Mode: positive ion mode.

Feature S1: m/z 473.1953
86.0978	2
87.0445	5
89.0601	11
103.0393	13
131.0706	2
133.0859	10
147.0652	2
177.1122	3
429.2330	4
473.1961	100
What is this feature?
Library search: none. Formula candidates: C21H33N2O8S+ (80% of fragment height). Low-mass fragments fit 131.0706 C6H11O3+, 103.0393 C4H7O3+, 89.0601 C4H9O2+, 87.0445 C4H7O2+. Often a marker: 89.0601 (polyethylene glycol unit); isomers are possible. RT = 2.2 min

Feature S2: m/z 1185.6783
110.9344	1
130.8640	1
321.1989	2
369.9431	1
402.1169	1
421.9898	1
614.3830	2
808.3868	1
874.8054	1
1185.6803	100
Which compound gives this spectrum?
Best ion formula, uncertain: C52H106NaO27+. This ion alone may not settle the call. RT = 3.1 min

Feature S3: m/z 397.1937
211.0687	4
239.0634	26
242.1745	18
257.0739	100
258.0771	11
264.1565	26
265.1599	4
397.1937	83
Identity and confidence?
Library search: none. Formula candidates: C17H30N2NaO7+ (78% of fragment height). RT = 3.2 min

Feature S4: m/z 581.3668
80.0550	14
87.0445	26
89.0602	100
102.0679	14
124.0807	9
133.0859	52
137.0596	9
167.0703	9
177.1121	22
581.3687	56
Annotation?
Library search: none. Formula candidates: C32H53O9+ (83% of fragment height). Top candidate: [M+H]+ of C32H52O9. Assuming C32H53O9+: main product ions: 167.0703 C9H11O3+, 137.0596 C8H9O2+, 87.0445 C4H7O2+. RT = 3.7 min

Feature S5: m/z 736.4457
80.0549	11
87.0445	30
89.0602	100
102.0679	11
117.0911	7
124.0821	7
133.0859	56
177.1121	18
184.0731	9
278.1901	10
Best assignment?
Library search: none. Formula candidates: C36H66NO14+ (84% of fragment height). Low-mass fragments fit 117.0911 C6H13O2+, 89.0602 C4H9O2+, 87.0445 C4H7O2+. Often a marker: 89.0602 (polyethylene glycol unit); isomers are possible. RT = 3.8 min

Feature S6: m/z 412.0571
89.0602	7
125.0976	5
161.0446	32	C7H6F3N+•
171.0550	7	C10H7N2O+
252.0197	35
253.0234	6
352.0384	7
372.0445	39
373.0473	11
412.0570	100	precursor
What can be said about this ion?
Composition C17H13F3N3O4S+; not identified further. (p = 0.91). RT = 4.1 min

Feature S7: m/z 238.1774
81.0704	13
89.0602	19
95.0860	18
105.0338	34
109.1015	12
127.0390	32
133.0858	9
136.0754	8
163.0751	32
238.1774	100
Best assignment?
Composition C12H25NNaO2+; not identified further. This ion alone may not settle the call. RT = 4.2 min

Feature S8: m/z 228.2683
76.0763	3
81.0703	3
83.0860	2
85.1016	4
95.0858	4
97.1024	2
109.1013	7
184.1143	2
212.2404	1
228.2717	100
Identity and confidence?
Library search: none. Formula candidates: C15H34N+ (36% of fragment height). Low-mass fragments fit 85.1016 C6H13+. RT = 4.4 min

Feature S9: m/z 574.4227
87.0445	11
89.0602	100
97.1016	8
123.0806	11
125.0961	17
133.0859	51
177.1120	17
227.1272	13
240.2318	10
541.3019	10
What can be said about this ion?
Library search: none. Formula: undetermined. Low-mass fragments fit 123.0806 C8H11O+, 97.1016 C7H13+, 89.0602 C4H9O2+, 87.0445 C4H7O2+. Often a marker: 89.0602 (polyethylene glycol unit); isomers are possible. RT = 4.5 min

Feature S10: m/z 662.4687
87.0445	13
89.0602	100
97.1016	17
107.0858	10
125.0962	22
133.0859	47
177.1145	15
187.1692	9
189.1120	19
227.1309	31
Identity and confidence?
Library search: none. Formula: undetermined. Low-mass fragments fit 125.0962 C8H13O+, 107.0858 C8H11+, 97.1016 C7H13+, 89.0602 C4H9O2+, 87.0445 C4H7O2+. Often a marker: 89.0602 (polyethylene glycol unit); isomers are possible. RT = 4.5 min

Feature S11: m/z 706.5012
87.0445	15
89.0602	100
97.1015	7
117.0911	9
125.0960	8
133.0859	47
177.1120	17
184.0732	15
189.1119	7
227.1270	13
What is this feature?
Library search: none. Formula candidates: C37H73NO9P+ (79% of fragment height). Top candidate: [M+H]+ of C37H72NO9P. Assuming C37H73NO9P+: main product ions: 227.1270 C12H19O4+, 189.1119 C9H17O4+, 184.0732 C5H15NO4P+, 125.0960 C8H13O+, 117.0911 C6H13O2+, 97.1015 C7H13+, 87.0445 C4H7O2+. RT = 4.5 min

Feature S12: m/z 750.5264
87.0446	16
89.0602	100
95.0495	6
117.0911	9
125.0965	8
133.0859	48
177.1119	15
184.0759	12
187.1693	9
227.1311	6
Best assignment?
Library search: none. Formula: undetermined. Low-mass fragments fit 125.0965 C8H13O+, 117.0911 C6H13O2+, 95.0495 C6H7O+, 89.0602 C4H9O2+, 87.0446 C4H7O2+. Often a marker: 89.0602 (polyethylene glycol unit); isomers are possible. RT = 4.5 min

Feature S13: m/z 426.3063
89.0602	14	C4H9O2+
133.0647	7	C9H9O+
133.0859	8
171.1378	100	C10H19O2+
172.1410	12
Which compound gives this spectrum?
[M+NH4]+ of C20H40O8; best candidate, uncertain: CCCCCCCC(=O)OCCOCCOCCOCCOCCOCCO. Class: Fatty Acyls. (p = 0.52). RT = 4.6 min.
Chance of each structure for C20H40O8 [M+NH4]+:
- 52% CCCCCCCC(=O)OCCOCCOCCOCCOCCOCCO
- 48% none of these

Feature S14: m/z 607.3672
89.0601	7	C4H9O2+
95.0859	2	C7H11+
97.1015	3	C7H13+
123.0805	2	C8H11O+
125.0962	4	C8H13O+
133.0858	4
189.1119	4	C9H17O4+
209.0780	3
227.1272	5	C12H19O4+
607.3660	100	precursor
Which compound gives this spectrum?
Likely formula C28H56O12 ([M+Na]+, ion C28H56NaO12+). This ion alone may not settle the call. (p = 0.84). RT = 4.6 min

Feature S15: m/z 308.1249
93.0702	34	C7H9+
95.0859	22	C7H11+
107.0858	26	C8H11+
119.0870	21
121.1013	21	C9H13+
135.0804	29	C9H11O+
147.1166	28	C11H15+
153.0907	26	C9H13O2+
291.1946	31
308.1249	100	precursor
Which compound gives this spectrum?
[M+Na]+ of C17H19NO3; best candidate, uncertain: Piperine, O=C(C=CC=Cc1ccc2c(c1)OCO2)N1CCCCC1. This ion alone may not settle the call. (p = 0.67). RT = 4.7 min

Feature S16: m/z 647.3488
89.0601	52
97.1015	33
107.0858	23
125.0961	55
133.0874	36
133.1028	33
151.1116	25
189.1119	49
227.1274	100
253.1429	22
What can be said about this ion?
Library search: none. Formula: undetermined. Low-mass fragments fit 107.0858 C8H11+, 97.1015 C7H13+, 89.0601 C4H9O2+. Often a marker: 89.0601 (polyethylene glycol unit); isomers are possible. RT = 4.8 min

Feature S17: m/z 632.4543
87.0446	11	C4H7O2+
89.0601	100	C4H9O2+
97.1015	9	C7H13+
117.0912	7	C6H13O2+
125.0962	12	C8H13O+
133.0858	54
177.1119	19	C8H17O4+
189.1118	12	C9H17O4+
201.1846	6	C12H25O2+
227.1272	18	C12H19O4+
What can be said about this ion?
Tentatively CCCCCCCCOCCOCCOCCOCCOCCOCCOCCOCCOCCOCCOCCO or a related isomer (C30H62O12, [M+NH4]+). (p = 0.51). RT = 4.8 min.
Chance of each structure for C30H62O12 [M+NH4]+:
- 37% CCCCCCCCOCCOCCOCCOCCOCCOCCOCCOCCOCCOCCOCCO
- 63% none of these

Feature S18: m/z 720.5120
87.0445	15	C4H7O2+
89.0602	100	C4H9O2+
117.0911	8	C6H13O2+
125.0963	7	C8H13O+
133.0859	52
134.0911	5
177.1119	16	C8H17O4+
184.0732	10
201.1844	7	C12H25O2+
227.1310	7
Best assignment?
Tentatively CCCCCCCCOCCOCCOCCOCCOCCOCCOCCOCCOCCOCCOCCOCCOCCO or a related isomer (C34H70O14, [M+NH4]+). This scan alone may not settle the call. (p = 0.50). RT = 4.9 min.
Chance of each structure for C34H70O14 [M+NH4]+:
- 35% CCCCCCCCOCCOCCOCCOCCOCCOCCOCCOCCOCCOCCOCCOCCOCCO
- 65% none of these

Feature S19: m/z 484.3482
89.0601	10	C4H9O2+
133.0859	7
185.1534	100	C11H21O2+
186.1567	14
Best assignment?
[M+NH4]+ of C23H46O9; best candidate, uncertain: CCCCCCCCC(=O)OCCOCCOCCOCCOCCOCCOCCO. (p = 0.63). RT = 4.9 min.
Chance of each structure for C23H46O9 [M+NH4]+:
- 63% CCCCCCCCC(=O)OCCOCCOCCOCCOCCOCCOCCO
- 37% none of these

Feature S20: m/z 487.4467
85.1017	18	C6H13+
87.0446	9	C4H7O2+
89.0602	100
95.0860	6	C7H11+
133.0859	50
177.1121	20
188.1031	6
227.2001	7	C14H27O2+
244.2269	37	C14H30NO2+
245.2303	7
Best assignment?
Composition C28H59N2O4+; not identified further. This scan alone may not settle the call. (p = 0.92). RT = 5.0 min.
Chance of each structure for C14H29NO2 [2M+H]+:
- 16% N-lauroylethanolamine, CCCCCCCCCCCC(=O)NCCO
- 84% none of these

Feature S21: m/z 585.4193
85.1016	18	C6H13+
89.0601	100	C4H9O2+
97.1015	17	C7H13+
125.0960	27	C8H13O+
133.0858	47
177.1119	13	C8H17O4+
189.1118	26	C9H17O4+
199.1690	14	C12H23O2+
227.1273	40	C12H19O4+
399.2370	22
What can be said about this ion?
Likely formula C29H60O11 ([M+H]+, ion C29H61O11+). (p = 0.82). RT = 5.1 min.
Chance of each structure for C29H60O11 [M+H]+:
- 34% CCCCCCCCCOCCOCCOCCOCCOCCOCCOCCOCCOCCOCCO
- 66% none of these

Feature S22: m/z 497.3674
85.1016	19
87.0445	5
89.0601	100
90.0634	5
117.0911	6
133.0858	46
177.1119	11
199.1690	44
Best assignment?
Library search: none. Formula candidates: C25H53O9+ (87% of fragment height). Top candidate: [M+H]+ of C25H52O9. Assuming C25H53O9+: fragment formulas: 199.1690 C12H23O2+, 177.1119 C8H17O4+, 117.0911 C6H13O2+, 89.0601 C4H9O2+, 87.0445 C4H7O2+, 85.1016 C6H13+. RT = 5.1 min

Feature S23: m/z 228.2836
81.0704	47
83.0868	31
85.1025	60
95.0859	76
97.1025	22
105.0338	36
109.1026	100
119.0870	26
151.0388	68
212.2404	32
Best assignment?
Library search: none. Formula: undetermined. RT = 5.1 min

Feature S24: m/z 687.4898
85.1017	22	C6H13+
87.0445	12	C4H7O2+
89.0601	100	C4H9O2+
90.0634	5
117.0911	9	C6H13O2+
133.0859	49
177.1119	14	C8H17O4+
Which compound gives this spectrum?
Tentatively CCCCCCCCCCOCCOCCOCCOCCOCCOCCOCCOCCOCCOCCOCCOCCO or a related isomer (C34H70O13, [M+H]+). (p = 0.69). RT = 5.2 min.
Chance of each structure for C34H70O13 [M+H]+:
- 69% CCCCCCCCCCOCCOCCOCCOCCOCCOCCOCCOCCOCCOCCOCCOCCO
- 31% none of these

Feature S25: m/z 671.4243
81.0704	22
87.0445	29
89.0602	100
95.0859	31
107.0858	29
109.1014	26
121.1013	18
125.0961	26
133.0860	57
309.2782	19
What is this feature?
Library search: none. Formula: undetermined. Low-mass fragments fit 125.0961 C8H13O+, 121.1013 C9H13+, 109.1014 C8H13+, 107.0858 C8H11+, 95.0859 C7H11+, 89.0602 C4H9O2+, 87.0445 C4H7O2+, 81.0704 C6H9+. Often a marker: 89.0602 (polyethylene glycol unit); isomers are possible. RT = 5.3 min

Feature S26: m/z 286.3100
83.0860	1	C6H11+
85.1016	2	C6H13+
95.0859	1	C7H11+
180.0805	1
181.0878	1
240.2323	1
268.2708	1
268.2993	6	C18H38N+
269.3029	1
286.3098	100	precursor
Identity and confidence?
Tentatively 1-aminooctadecan-4-ol, CCCCCCCCCCCCCCC(O)CCCN or a related isomer (C18H39NO, [M+H]+). (p = 0.52). RT = 5.5 min

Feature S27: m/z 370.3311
88.0761	44	C4H10NO+
89.0602	59
106.0865	100	C4H12NO2+
133.0859	33
177.1119	8
200.2370	12	C13H30N+
268.2631	28	C17H34NO+
309.2778	10	C20H37O2+
352.3207	13	C22H42NO2+
370.3317	15	precursor
Annotation?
Probably FA 18:1 amide of diethanolamine, C22H43NO3, as [M+H]+. (p = 0.85). RT = 5.6 min

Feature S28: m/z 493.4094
85.1017	17	C6H13+
87.0445	10	C4H7O2+
89.0601	100
90.0634	5
133.0859	50
177.1119	11
239.1485	9	C10H23O6+
283.1749	6	C12H27O7+
283.2625	12
449.3830	7	C25H53O6+
What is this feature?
Tentatively CCCCCCCCCCCCCCCOCCOCCOCCOCCOCCOCCO or a related isomer (C27H56O7, [M+H]+). Class: Organooxygen compounds. (p = 0.54). RT = 5.9 min.
Chance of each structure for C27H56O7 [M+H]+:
- 54% CCCCCCCCCCCCCCCOCCOCCOCCOCCOCCOCCO
- 46% none of these

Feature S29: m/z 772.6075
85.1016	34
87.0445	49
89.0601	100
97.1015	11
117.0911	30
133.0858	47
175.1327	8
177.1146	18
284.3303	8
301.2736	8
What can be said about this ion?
Best ion formula, uncertain: C40H84NO12+. The selected precursor is its M+2 isotope peak. (p = 0.66). RT = 6.0 min

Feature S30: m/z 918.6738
85.1017	4	C6H13+
87.0445	9	C4H7O2+
89.0602	32	C4H9O2+
117.0912	6	C6H13O2+
133.0859	18
177.1120	6	C8H17O4+
311.2939	100	C20H39O2+
312.2972	22
Annotation?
Tentatively CCCCCCCCCCCCCCCCCC(=O)OCCOCCOCCOCCOCCOCCOCCOCCOCCOCCOCCOCCOCCOCCO or a related isomer (C46H92O16, [M+NH4]+). Class: Fatty Acyls. (p = 0.70). RT = 6.0 min.
Chance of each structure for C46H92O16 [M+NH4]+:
- 70% CCCCCCCCCCCCCCCCCC(=O)OCCOCCOCCOCCOCCOCCOCCOCCOCCOCCOCCOCCOCCOCCO
- 30% none of these

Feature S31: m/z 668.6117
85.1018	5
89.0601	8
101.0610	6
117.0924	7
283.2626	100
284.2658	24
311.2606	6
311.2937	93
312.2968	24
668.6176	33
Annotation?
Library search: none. Formula: undetermined. Low-mass fragments fit 89.0601 C4H9O2+, 85.1018 C6H13+. RT = 7.4 min

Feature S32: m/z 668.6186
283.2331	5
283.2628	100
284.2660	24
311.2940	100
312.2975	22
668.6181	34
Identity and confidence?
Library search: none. Formula candidates: C41H82NO5+ (43% of fragment height). Assuming C41H82NO5+: assigned ions: 311.2940 C20H39O2+, 283.2628 C18H35O2+. RT = 7.5 min

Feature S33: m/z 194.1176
89.0601	12
107.0507	3
113.9652	3
133.0860	3
135.0439	48	C8H7O2+
136.0491	4
141.9703	4
142.9782	3
170.9728	10
194.1173	100	precursor
Which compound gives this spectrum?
Best ion formula, uncertain: C11H16NO2+. This scan alone may not settle the call. (p = 0.89). RT = 9.0 min

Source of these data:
Listed for the study as a whole: Homo sapiens, environmental samples
Acquired on: Orbitrap (Q-Exactive)
Study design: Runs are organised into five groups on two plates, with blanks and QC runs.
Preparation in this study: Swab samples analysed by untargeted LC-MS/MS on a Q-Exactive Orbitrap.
Material: swab
Repository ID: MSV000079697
